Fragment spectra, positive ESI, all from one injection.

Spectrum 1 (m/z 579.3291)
strong (>30%): 180.9899 [C4H6O6P+] 235.0002 [C7H8O7P+] 262.9951 [C8H8O8P+]
medium (5-30%): 55.0183 [C3H3O+] 57.0703 [C4H9+] 134.9845 [C3H4O4P+] 145.0051 [C5H6O3P+] 152.9948 [C3H6O5P+] 162.9791 [C4H4O5P+] 191.0107 [C6H8O5P+] 216.9898 [C7H6O6P+] 219.0054 [C7H8O6P+] 237.0522 [C8H14O6P+] 244.9845 [C8H6O7P+] 263.9985 319.0576 375.1202
weak (<5%): 181.9931 207.0060 [C6H8O6P+] 236.0039 449.1931 [C20H34O9P+]
ID: Tentative composition C28H52O10P+. It comes off at 6.7 min.

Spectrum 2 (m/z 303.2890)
strong (>30%): 57.0704 [C4H9+] 71.0858 [C5H11+] 85.1013 [C6H13+] 90.9767
medium (5-30%): 59.0496 [C3H7O+]
ID: The ion is C18H39O3+. It comes off at 6.8 min.

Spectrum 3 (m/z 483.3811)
strong (>30%): 89.0598 483.3809 [C30H52NaO3+ precursor]
medium (5-30%): 57.0703 [C4H9+] 60.9772 64.9778 71.0496 [C4H7O+] 71.0859 [C5H11+] 84.0213 90.9766 95.0856 [C7H11+] 110.0373 [C6H6O2+•] 133.0863 158.0956 179.9626 242.7931 247.2451 283.1747 291.0883 298.2710 319.3304 454.4861
ID: Tentative composition C30H52NaO3+. This scan alone may not settle the call. It comes off at 6.8 min.

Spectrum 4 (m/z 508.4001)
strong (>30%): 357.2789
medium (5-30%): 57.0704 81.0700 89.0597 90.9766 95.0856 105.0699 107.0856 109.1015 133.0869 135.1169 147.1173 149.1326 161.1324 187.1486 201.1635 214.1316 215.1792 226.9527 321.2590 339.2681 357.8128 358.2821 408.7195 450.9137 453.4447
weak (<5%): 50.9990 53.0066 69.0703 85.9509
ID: C30H54NO5+; most likely C30H50O5 as [M+NH4]+. No structure assigned. Much of the strong signal is not assigned to this ion. It comes off at 6.7 min.

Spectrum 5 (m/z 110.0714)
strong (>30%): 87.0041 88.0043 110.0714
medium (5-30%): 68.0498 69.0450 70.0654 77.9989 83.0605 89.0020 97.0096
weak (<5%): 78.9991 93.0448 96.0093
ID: The ion is C5H8N3+. This scan alone may not settle the call. Much of the strong signal is not assigned to this ion. It comes off at 6.8 min.

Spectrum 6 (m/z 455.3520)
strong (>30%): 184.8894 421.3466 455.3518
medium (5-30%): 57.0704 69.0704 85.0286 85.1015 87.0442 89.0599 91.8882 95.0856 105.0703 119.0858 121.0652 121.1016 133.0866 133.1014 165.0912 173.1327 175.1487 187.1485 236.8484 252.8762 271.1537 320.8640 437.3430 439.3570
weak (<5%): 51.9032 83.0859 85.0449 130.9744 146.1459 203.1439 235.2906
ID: The ion is C30H47O3+. It comes off at 6.7 min.

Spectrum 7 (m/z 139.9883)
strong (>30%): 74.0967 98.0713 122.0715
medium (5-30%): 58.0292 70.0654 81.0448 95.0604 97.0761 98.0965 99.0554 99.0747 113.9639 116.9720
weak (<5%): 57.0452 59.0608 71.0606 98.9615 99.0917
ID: Reads as inorganic or metal-containing ion. This scan alone may not settle the call. It comes off at 6.8 min.

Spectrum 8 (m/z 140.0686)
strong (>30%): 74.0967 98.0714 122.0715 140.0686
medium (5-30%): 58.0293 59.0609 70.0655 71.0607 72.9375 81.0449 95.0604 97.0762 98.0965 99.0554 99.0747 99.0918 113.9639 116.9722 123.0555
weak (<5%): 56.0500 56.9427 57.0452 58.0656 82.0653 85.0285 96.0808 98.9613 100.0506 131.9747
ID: By mass alone: 99.0554 C4H7N2O+, 98.0714 C4H8N3+, 95.0604 C5H7N2+, 81.0449 C4H5N2+, 71.0607 C3H7N2+, 70.0655 C4H8N+, 59.0609 C2H7N2+, 58.0293 C2H4NO+. It comes off at 6.7 min.

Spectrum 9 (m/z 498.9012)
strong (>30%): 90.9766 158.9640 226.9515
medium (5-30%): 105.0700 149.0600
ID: Reads as salt cluster ion (C7H3O10F6Na6+). It comes off at 6.8 min.

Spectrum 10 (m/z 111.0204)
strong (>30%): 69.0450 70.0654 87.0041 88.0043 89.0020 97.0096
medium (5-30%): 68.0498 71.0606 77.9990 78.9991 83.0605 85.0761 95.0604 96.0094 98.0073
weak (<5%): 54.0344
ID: Unassigned. It comes off at 6.7 min.

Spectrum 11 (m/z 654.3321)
strong (>30%): 57.0704 [C4H9+] 83.0493 [C5H7O+] 147.1171 [C11H15+] 337.0237 [C11H15O8P2+] 393.0859 [C15H23O8P2+] 581.2427 [C29H43O8P2+ (C4H11N lost)]
medium (5-30%): 76.0396 91.0542 [C7H7+] 91.8883 133.1016 [C10H13+] 148.1204 159.0806 [C11H11O+] 161.1325 [C12H17+] 201.1644 [C15H21+] 227.0474 [C10H12O4P+] 239.0467 [C11H12O4P+] 338.0267 394.0896 414.3009 [C26H40NO3+] 469.1166 [C21H27O8P2+] 525.1804 [C25H35O8P2+] 526.1870 582.2469 637.3059 [C33H51O8P2+ (NH3 lost)] 638.3107
weak (<5%): 58.0737 119.0857 [C9H11+] 175.1480 [C13H19+] 260.9925 [C5H11O8P2+] 295.1089 [C15H20O4P+] 409.1212 470.3986 [C31H52NO2+] 491.8014 545.2507 562.5661 610.4211
ID: Tentative composition C33H54NO8P2+. It comes off at 6.8 min.

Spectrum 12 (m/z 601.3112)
strong (>30%): 179.0679 [C8H12NaO3+] 259.0342 [C8H13NaO6P+] 315.0967 [C12H21NaO6P+] 601.3124 [C28H51NaO10P+ precursor]
medium (5-30%): 81.0478 89.0598 [C4H9O2+] 91.8900 93.8721 172.1192 177.0290 [C4H11NaO4P+] 213.0287 [C7H11NaO4P+] 233.0907 [C8H19NaO4P+] 287.1021 [C11H21NaO5P+] 297.7231 316.1005 364.9828 369.1083 [C15H23NaO7P+] 373.7925 443.1797 [C19H33NaO8P+] 471.1763 [C20H33NaO9P+] 499.2427 [C23H41NaO8P+] 527.2397 [C24H41NaO9P+ (C4H10O lost)] 561.3196 [C28H50O9P+ (HNaO lost)]
ID: C28H51NaO10P+; most likely C28H51O10P as [M+Na]+. No structure assigned. It comes off at 6.7 min.

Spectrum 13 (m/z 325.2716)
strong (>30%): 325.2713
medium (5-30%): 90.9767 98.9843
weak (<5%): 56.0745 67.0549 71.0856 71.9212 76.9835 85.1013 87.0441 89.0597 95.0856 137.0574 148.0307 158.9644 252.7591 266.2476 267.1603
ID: The ion is C18H38NaO3+. This ion alone may not settle the call. It comes off at 6.8 min.

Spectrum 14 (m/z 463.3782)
strong (>30%): 165.0911 [C10H13O2+]
medium (5-30%): 57.0703 [C4H9+] 69.0702 [C5H9+] 81.0701 [C6H9+] 83.0857 [C6H11+] 90.9767 95.0854 [C7H11+] 97.1012 [C7H13+] 149.0962 [C10H13O+] 163.1116 [C11H15O+] 166.0946 177.0913 [C11H13O2+] 191.1069 [C12H15O2+] 203.1071 [C13H15O2+] 205.1226 [C13H17O2+] 427.3563 [C29H47O2+ (2 H2O lost)] 428.3642 [C29H48O2+•]
weak (<5%): 164.0835
ID: Tentatively Cc1c(C)c2c(c(C)c1O)CCC(C)(CCCC(C)CCCC(C)(O)CCCC(C)(C)O)O2 or a related isomer (C29H50O4, [M+H]+). It comes off at 6.8 min.
Ranked candidates for C29H50O4 [M+H]+: Cc1c(C)c2c(c(C)c1O)CCC(C)(CCCC(C)CCCC(C)(O)CCCC(C)(C)O)O2 15%; Cc1c(C)c2c(c(C)c1O)CCC(C)(CCCC(C)CC(O)CC(C)CCCC(C)(C)O)O2 5%; not listed 80%

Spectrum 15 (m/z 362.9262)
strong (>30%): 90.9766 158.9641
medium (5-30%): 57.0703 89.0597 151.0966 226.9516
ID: Reads as salt cluster ion (C5H5O10Na6+). It comes off at 6.7 min.

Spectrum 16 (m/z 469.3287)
strong (>30%): 213.0888 [C12H14NaO2+] 469.3283 [C28H46NaO4+ precursor]
medium (5-30%): 57.0703 [C4H9+] 71.0858 [C5H11+] 89.0597 90.9767 91.8890 105.0699 [C8H9+] 128.9538 133.0860 188.0711 214.0917 368.8105
weak (<5%): 85.1008 [C6H13+] 90.0907 95.0855 [C7H11+] 121.0654 [C8H9O+] 142.1606 183.8626 234.9706 418.0646 429.7947
ID: Tentative composition C28H46NaO4+. It comes off at 6.8 min.

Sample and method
Species: Homo sapiens
MS platform: Q Exactive
Study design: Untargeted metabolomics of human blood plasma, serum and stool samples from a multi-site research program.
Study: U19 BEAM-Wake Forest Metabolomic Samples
